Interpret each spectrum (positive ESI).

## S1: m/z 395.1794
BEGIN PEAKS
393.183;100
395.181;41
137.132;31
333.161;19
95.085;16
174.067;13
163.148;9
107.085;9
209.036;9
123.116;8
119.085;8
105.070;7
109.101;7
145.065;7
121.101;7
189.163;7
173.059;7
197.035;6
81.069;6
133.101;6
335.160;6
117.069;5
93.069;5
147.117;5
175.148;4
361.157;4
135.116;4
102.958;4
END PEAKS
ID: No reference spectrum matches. No formula scored well. Low-mass fragments fit 163.148 C12H19+, 133.101 C10H13+, 123.116 C9H15+, 121.101 C9H13+, 119.085 C9H11+, 117.069 C9H9+, 109.101 C8H13+, 107.085 C8H11+, 105.070 C8H9+, 95.085 C7H11+, 81.069 C6H9+. RT = 13.1 min

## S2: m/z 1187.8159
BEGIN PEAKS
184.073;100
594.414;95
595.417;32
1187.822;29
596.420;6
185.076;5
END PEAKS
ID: Ion formula C60H121N2O16P2+; adduct and structure open. This ion alone may not settle the call. RT = 13.3 min

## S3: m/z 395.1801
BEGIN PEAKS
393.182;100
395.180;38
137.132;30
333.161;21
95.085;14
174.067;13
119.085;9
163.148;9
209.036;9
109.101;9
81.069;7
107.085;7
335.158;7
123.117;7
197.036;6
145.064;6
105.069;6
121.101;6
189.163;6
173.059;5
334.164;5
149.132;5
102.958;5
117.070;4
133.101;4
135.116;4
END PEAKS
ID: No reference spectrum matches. No formula scored well. Low-mass fragments fit 163.148 C12H19+, 123.117 C9H15+, 121.101 C9H13+, 109.101 C8H13+, 107.085 C8H11+, 105.069 C8H9+, 95.085 C7H11+, 81.069 C6H9+. RT = 13.1 min

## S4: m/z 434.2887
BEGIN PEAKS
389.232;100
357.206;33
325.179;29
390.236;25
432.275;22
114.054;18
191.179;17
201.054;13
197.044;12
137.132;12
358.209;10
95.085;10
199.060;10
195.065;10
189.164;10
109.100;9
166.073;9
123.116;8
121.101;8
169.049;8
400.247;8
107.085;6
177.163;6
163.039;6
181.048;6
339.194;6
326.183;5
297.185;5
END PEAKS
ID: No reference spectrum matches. No formula scored well. Precursor loses C2H7N to 389.232. Low-mass fragments fit 121.101 C9H13+, 114.054 C5H8NO2+, 107.085 C8H11+, 95.085 C7H11+. RT = 13.2 min

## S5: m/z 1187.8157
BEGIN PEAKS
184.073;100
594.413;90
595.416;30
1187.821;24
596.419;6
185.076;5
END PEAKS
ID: Ion formula C60H121N2O16P2+; adduct and structure open. This ion alone may not settle the call. RT = 13.3 min

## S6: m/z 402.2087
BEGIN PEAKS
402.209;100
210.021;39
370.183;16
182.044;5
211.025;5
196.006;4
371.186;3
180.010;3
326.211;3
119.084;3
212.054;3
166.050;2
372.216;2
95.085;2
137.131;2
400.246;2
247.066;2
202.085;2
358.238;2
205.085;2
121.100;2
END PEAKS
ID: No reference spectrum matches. Ranked ion formulas (unconfirmed): C23H32NO3S+, score 0.30. Precursor loses CH4O to 370.183. Low-mass fragments fit 95.085 C7H11+. RT = 13.2 min

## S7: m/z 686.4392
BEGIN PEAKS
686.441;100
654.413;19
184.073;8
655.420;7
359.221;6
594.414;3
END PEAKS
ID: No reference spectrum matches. Ranked ion formulas (unconfirmed): C36H65NO9P+, score 0.15. Precursor loses CH4O to 654.413. RT = 13.2 min

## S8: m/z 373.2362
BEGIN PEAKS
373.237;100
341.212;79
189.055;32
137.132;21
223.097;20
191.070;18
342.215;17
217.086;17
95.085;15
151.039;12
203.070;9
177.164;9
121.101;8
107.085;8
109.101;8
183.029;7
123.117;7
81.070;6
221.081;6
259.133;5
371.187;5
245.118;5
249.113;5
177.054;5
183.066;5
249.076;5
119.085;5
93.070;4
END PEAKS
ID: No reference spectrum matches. Ranked ion formulas (unconfirmed): C23H33O4+, score 0.68. If C23H33O4+: fragments: 341.212 C22H29O3+, 259.133 C16H19O3+, 249.113 C14H17O4+, 245.118 C15H17O3+, 223.097 C12H15O4+, 221.081 C12H13O4+, 217.086 C13H13O3+, 203.070 C12H11O3+, 191.070 C11H11O3+, 189.055 C11H9O3+, 183.066 C9H11O4+, 177.054 C10H9O3+, 151.039 C8H7O3+, 123.117 C9H15+, 121.101 C9H13+, 119.085 C9H11+, 109.101 C8H13+, 107.085 C8H11+, 95.085 C7H11+, 93.070 C7H9+, 81.070 C6H9+. RT = 13.2 min

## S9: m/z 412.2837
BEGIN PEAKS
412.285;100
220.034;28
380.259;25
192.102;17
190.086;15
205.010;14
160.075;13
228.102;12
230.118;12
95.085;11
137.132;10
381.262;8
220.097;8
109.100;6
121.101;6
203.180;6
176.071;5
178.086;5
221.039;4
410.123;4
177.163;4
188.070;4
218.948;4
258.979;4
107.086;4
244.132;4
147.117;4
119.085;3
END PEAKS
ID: Best ion formula, uncertain: C26H38NO3+. (p = 0.65). RT = 13.1 min.
Peak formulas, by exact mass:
  m/z 95.085 C7H11+
  m/z 107.086 C8H11+
  m/z 109.100 C8H13+
  m/z 119.085 C9H11+
  m/z 121.101 C9H13+
  m/z 147.117 C11H15+
  m/z 160.075 C10H10NO+
  m/z 176.071 C10H10NO2+
  m/z 178.086 C10H12NO2+
  m/z 188.070 C11H10NO2+
  m/z 190.086 C11H12NO2+
  m/z 192.102 C11H14NO2+
  m/z 203.180 C15H23+
  m/z 220.097 C12H14NO3+
  m/z 228.102 C14H14NO2+
  m/z 230.118 C14H16NO2+
  m/z 244.132 C15H18NO2+
  m/z 380.259 C25H34NO2+ (loss of CH4O)
  m/z 412.285 C26H38NO3+ (precursor)

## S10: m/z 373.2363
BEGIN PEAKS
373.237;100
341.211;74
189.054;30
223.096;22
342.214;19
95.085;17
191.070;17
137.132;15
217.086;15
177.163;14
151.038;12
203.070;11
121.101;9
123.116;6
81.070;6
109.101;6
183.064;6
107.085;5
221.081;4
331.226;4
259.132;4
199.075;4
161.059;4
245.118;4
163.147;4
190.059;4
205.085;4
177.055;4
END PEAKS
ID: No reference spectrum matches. Ranked ion formulas (unconfirmed): C23H33O4+, score 0.77. If C23H33O4+: assigned ions: 341.211 C22H29O3+, 331.226 C21H31O3+, 259.132 C16H19O3+, 245.118 C15H17O3+, 223.096 C12H15O4+, 221.081 C12H13O4+, 217.086 C13H13O3+, 205.085 C12H13O3+, 203.070 C12H11O3+, 199.075 C13H11O2+, 191.070 C11H11O3+, 189.054 C11H9O3+, 183.064 C9H11O4+, 177.055 C10H9O3+, 163.147 C12H19+, 161.059 C10H9O2+, 151.038 C8H7O3+, 123.116 C9H15+, 121.101 C9H13+, 109.101 C8H13+, 107.085 C8H11+, 95.085 C7H11+, 81.070 C6H9+. Precursor loses CH4O to 341.211. RT = 13.1 min

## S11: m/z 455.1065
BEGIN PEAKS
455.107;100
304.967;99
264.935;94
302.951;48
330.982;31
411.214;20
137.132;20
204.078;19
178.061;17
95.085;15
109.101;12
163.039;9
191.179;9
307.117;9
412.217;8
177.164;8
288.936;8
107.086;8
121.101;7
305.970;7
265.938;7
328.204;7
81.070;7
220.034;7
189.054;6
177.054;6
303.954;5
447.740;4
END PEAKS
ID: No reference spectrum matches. Ranked ion formulas (unconfirmed): C15H24N2O12P+, score 0.25; C14H23N4O11S+, score 0.16; C20H24O10P+, score 0.11. Low-mass fragments fit 121.101 C9H13+, 109.101 C8H13+, 107.086 C8H11+, 95.085 C7H11+, 81.070 C6H9+. RT = 13.2 min

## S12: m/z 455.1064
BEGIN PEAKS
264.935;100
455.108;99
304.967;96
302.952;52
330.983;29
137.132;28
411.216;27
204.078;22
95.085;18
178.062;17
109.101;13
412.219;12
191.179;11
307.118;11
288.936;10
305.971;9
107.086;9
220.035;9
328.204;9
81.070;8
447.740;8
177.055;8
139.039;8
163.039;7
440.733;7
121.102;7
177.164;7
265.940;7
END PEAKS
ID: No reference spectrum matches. Ranked ion formulas (unconfirmed): C20H24O10P+, score 0.09. Low-mass fragments fit 121.102 C9H13+, 109.101 C8H13+, 107.086 C8H11+, 95.085 C7H11+, 81.070 C6H9+. RT = 13.2 min

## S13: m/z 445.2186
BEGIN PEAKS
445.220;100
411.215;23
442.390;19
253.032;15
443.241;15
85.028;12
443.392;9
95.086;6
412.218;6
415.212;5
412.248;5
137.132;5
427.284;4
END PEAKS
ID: Best ion formula, uncertain: C23H34NaO7+. RT = 13.1 min

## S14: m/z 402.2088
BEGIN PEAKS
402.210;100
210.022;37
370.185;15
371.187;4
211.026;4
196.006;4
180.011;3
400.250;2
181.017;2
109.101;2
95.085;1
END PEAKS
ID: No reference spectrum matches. Ranked ion formulas (unconfirmed): C23H32NO3S+, score 0.44. RT = 13.2 min

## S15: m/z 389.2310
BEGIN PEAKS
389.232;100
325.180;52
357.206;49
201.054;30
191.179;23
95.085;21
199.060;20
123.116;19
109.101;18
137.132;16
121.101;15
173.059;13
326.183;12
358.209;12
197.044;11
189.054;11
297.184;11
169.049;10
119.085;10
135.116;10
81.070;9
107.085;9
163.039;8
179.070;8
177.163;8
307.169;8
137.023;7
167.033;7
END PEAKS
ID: Likely formula C23H32O5 ([M+H]+, ion C23H33O5+). (p = 0.79). RT = 13.2 min.
Peak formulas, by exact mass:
  m/z 81.070 C6H9+
  m/z 95.085 C7H11+
  m/z 107.085 C8H11+
  m/z 109.101 C8H13+
  m/z 119.085 C9H11+
  m/z 121.101 C9H13+
  m/z 123.116 C9H15+
  m/z 135.116 C10H15+
  m/z 137.023 C7H5O3+
  m/z 163.039 C9H7O3+
  m/z 167.033 C8H7O4+
  m/z 169.049 C8H9O4+
  m/z 173.059 C11H9O2+
  m/z 179.070 C10H11O3+
  m/z 189.054 C11H9O3+
  m/z 191.179 C14H23+
  m/z 197.044 C9H9O5+
  m/z 199.060 C9H11O5+
  m/z 201.054 C12H9O3+
  m/z 297.184 C20H25O2+ (loss of C3H8O3)
  m/z 307.169 C21H23O2+ (loss of C2H10O3)
  m/z 325.180 C21H25O3+ (loss of C2H8O2)
  m/z 357.206 C22H29O4+ (loss of CH4O)
  m/z 389.232 C23H33O5+ (precursor)

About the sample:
Species: Ircinia (sponge)
Material: frozen sponge tissue
Method: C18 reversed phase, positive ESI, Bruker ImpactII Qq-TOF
Setting: Solomon Islands
Extract: dichloromethane-methanol (1:1)
Dataset: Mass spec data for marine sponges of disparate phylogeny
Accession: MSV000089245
